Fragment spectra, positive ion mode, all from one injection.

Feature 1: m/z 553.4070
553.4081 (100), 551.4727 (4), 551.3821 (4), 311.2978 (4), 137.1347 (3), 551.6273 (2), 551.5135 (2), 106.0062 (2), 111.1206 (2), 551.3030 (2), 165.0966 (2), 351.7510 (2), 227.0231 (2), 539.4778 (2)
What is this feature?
Tentative composition C30H58NaO7+. Another ion of the same compound would help confirm this. Elutes at 8.8 min.

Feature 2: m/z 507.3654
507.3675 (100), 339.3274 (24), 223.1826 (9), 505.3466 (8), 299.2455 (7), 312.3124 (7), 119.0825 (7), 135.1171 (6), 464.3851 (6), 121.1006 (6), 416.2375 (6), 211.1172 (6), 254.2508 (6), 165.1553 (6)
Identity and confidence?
Tentative composition C28H52NaO6+. Elutes at 8.8 min.

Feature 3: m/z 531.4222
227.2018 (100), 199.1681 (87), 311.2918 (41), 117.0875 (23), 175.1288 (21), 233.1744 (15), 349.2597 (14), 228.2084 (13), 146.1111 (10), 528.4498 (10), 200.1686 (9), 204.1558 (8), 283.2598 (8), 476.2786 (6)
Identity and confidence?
Tentative composition C30H59O7+. This scan alone may not settle the call. (p = 0.88). Elutes at 8.8 min.
Assigned peaks: m/z 199.1681 C12H23O2+; m/z 233.1744 C12H25O4+; m/z 311.2918 C20H39O2+; m/z 349.2597 C18H37O6+

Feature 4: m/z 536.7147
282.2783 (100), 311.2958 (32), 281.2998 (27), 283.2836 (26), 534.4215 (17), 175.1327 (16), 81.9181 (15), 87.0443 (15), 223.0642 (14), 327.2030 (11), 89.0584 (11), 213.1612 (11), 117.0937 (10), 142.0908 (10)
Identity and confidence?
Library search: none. No confident formula. Small ions: 87.0443 C4H7O2+. Elutes at 8.8 min.

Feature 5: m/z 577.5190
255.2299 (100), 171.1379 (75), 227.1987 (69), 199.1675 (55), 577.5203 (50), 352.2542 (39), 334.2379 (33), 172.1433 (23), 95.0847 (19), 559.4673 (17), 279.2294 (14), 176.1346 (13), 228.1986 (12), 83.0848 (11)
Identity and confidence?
Tentative composition C37H69O4+. (p = 0.60). Elutes at 8.8 min.
Assigned peaks: m/z 83.0848 C6H11+; m/z 95.0847 C7H11+; m/z 171.1379 C10H19O2+; m/z 227.1987 C14H27O2+; m/z 255.2299 C16H31O2+; m/z 577.5203 C37H69O4+ (precursor)

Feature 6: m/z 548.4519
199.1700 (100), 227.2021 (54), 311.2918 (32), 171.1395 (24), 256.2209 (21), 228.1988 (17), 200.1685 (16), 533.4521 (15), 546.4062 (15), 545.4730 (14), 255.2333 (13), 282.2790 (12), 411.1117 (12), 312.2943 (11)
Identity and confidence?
Tentative composition C30H62NO7+. Elutes at 8.8 min.

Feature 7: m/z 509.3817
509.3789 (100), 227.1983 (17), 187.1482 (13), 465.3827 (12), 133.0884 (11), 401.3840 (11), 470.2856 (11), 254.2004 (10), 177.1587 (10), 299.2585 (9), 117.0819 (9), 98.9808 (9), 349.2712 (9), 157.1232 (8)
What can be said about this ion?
Tentative composition C30H53O6+. This scan alone may not settle the call. Elutes at 8.9 min.

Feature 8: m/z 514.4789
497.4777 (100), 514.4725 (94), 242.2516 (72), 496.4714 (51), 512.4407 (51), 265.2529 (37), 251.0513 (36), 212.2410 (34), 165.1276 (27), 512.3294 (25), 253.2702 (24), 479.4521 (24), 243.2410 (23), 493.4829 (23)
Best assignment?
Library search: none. No confident formula. Small ions: 165.1276 C11H17O+. Elutes at 8.9 min.

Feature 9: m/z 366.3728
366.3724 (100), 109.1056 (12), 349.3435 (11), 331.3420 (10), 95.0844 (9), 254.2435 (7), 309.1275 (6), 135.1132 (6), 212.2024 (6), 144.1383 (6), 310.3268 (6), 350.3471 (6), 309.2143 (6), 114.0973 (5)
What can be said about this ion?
Tentative composition C24H48NO+. Elutes at 8.9 min.

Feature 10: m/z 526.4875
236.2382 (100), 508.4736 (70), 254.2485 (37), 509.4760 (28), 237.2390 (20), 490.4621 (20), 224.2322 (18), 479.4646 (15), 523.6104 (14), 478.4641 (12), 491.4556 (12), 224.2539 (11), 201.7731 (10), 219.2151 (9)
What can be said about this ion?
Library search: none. No confident formula. Elutes at 9.0 min.

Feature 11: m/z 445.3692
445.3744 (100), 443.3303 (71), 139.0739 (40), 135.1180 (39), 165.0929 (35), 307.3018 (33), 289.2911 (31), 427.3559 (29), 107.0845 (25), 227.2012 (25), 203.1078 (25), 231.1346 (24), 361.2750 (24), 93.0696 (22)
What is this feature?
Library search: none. No confident formula. Neutral losses: H2O to 427.3559. Small ions: 107.0845 C8H11+, 93.0696 C7H9+. Elutes at 9.0 min.

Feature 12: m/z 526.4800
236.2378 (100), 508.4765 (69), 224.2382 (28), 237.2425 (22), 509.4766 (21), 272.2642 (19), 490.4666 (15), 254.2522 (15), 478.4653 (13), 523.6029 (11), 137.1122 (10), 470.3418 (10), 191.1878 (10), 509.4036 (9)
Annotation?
The ion is C32H64NO4+. This scan alone may not settle the call. Elutes at 9.0 min.

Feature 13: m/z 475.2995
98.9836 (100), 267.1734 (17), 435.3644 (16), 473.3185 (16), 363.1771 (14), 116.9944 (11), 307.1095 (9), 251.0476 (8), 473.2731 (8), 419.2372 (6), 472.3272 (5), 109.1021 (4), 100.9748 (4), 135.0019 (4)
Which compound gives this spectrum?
Tentative composition C28H44O4P+. This scan alone may not settle the call. (p = 0.87). Elutes at 9.0 min.
Assigned peaks: m/z 98.9836 H4O4P+; m/z 267.1734 C19H23O+; m/z 307.1095 C16H20O4P+
Ranked candidates for C28H43O4P [M+H]+: CC(C)(C)CC(C)(C)c1ccc(OP(=O)(O)Oc2ccc(C(C)(C)CC(C)(C)C)cc2)cc1: 12%; bis(2,4-ditert-butylphenyl) hydrogen phosphate, CC(C)(C)c1ccc(OP(=O)(O)Oc2ccc(C(C)(C)C)cc2C(C)(C)C)c(C(C)(C)C)c1: 4%; something else: 84%

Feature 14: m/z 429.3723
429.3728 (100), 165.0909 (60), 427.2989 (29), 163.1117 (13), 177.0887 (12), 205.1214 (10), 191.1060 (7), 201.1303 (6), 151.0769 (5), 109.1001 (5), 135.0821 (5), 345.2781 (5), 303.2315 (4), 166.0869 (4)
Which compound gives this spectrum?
The ion is C29H49O2+. This scan alone may not settle the call. (p = 0.97). Elutes at 9.1 min.
Assigned peaks: m/z 109.1001 C8H13+; m/z 163.1117 C11H15O+; m/z 165.0909 C10H13O2+; m/z 191.1060 C12H15O2+; m/z 205.1214 C13H17O2+; m/z 303.2315 C20H31O2+; m/z 345.2781 C23H37O2+ (C6H12 lost); m/z 429.3728 C29H49O2+ (precursor)

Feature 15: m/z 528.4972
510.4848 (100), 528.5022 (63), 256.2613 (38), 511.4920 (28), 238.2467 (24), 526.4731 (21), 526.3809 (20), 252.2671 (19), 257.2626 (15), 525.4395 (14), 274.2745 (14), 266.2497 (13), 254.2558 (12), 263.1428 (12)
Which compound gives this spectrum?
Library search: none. Formula candidates: C32H66NO4+ 0.95. Top candidate: [M+H]+ of C32H65NO4. Assuming C32H66NO4+: assigned ions: 510.4848 C32H64NO3+, 274.2745 C16H36NO2+, 256.2613 C16H34NO+, 252.2671 C17H34N+. Neutral losses: H2O to 510.4848. Elutes at 9.1 min.

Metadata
Species: Homo sapiens
Instrument: maXis
Study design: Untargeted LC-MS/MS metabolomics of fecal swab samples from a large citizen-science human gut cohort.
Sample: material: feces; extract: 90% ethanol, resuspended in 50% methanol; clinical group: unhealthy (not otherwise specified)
Project: AmericanGut3K dataset
MassIVE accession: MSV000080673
